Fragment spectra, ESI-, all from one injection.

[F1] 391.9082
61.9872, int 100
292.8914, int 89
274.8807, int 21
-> Likely inorganic or metal-containing ion. It comes off at 864 s. Energy setting: 30.

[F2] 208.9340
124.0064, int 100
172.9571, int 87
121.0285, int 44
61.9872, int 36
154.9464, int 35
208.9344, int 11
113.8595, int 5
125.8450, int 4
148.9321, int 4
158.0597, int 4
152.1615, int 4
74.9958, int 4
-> Likely metal adduct ion. It comes off at 864 s. Energy setting: 30.

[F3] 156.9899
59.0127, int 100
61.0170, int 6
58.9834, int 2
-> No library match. Formula: undetermined. Precursor loses H3PO4 to 59.0127. The spectrum may be mixed. It comes off at 865 s. Energy setting: 30.

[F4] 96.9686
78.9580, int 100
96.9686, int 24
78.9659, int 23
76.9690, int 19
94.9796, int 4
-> Likely inorganic or metal-containing ion. It comes off at 865 s. Energy setting: 30.

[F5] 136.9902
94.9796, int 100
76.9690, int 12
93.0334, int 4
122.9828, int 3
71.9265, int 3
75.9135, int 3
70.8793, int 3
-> Likely inorganic or metal-containing ion. It comes off at 865 s. Energy setting: 30.

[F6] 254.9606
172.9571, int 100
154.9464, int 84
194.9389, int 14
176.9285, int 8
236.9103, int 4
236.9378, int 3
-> Likely inorganic or metal-containing ion. The spectrum may be mixed. It comes off at 866 s. Energy setting: 30.

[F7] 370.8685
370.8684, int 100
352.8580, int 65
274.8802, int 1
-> Likely inorganic or metal-containing ion. It comes off at 866 s. Energy setting: 30.

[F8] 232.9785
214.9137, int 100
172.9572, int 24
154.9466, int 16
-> Likely inorganic or metal-containing ion. The spectrum may be mixed. It comes off at 866 s. Energy setting: 30.

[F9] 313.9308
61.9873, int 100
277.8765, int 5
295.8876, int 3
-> Likely inorganic or metal-containing ion. It comes off at 867 s. Energy setting: 30.

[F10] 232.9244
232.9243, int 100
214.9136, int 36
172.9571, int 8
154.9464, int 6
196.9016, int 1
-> Likely inorganic or metal-containing ion. It comes off at 867 s. Energy setting: 30.

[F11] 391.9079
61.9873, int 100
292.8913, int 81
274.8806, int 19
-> Likely inorganic or metal-containing ion. It comes off at 867 s. Energy setting: 30.

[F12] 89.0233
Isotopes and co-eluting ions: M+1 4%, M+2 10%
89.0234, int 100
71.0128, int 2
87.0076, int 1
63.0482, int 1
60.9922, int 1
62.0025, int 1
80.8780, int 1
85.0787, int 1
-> Ion C3H5O3-, likely [M-H]- of C3H6O3; structure open. It comes off at 867 s. Energy setting: 30.

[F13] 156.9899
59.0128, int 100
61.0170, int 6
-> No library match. Formula: undetermined. Precursor loses H3PO4 to 59.0128. The spectrum may be mixed. It comes off at 868 s. Energy setting: 30.

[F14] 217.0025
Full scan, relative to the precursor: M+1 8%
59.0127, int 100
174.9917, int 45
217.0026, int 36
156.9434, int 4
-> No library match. Candidate ion formulas, none certain: C4H11O6P2- (81% of fragment height). Precursor loses C2H2O to 174.9917. It comes off at 868 s. Energy setting: 30.

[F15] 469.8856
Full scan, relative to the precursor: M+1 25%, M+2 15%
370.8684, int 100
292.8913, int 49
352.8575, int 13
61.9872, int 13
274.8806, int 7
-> Likely inorganic or metal-containing ion. It comes off at 868 s. Energy setting: 30.

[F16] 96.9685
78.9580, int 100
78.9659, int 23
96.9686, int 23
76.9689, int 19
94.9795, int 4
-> Likely inorganic or metal-containing ion. It comes off at 869 s. Energy setting: 30.

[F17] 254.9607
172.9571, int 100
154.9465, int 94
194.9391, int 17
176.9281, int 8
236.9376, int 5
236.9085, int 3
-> Likely inorganic or metal-containing ion. The spectrum may be mixed. It comes off at 870 s. Energy setting: 30.

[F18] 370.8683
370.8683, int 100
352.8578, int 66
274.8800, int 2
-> Likely inorganic or metal-containing ion. It comes off at 870 s. Energy setting: 30.

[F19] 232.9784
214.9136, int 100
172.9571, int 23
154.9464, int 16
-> Likely inorganic or metal-containing ion. The spectrum may be mixed. It comes off at 870 s. Energy setting: 30.

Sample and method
Organism or sample type: Mus musculus
Instrument: Thermo Q Exactive HF-X Orbitrap
Preparation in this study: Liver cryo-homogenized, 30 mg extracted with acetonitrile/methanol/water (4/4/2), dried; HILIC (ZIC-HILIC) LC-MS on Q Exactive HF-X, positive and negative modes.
Material: Liver
Treatment: fasting 18 h
Extract: acetonitrile/methanol/water 4/4/2
Method: HILIC negative mode
Genotype: hepatic Pptc7 knockout
Dataset: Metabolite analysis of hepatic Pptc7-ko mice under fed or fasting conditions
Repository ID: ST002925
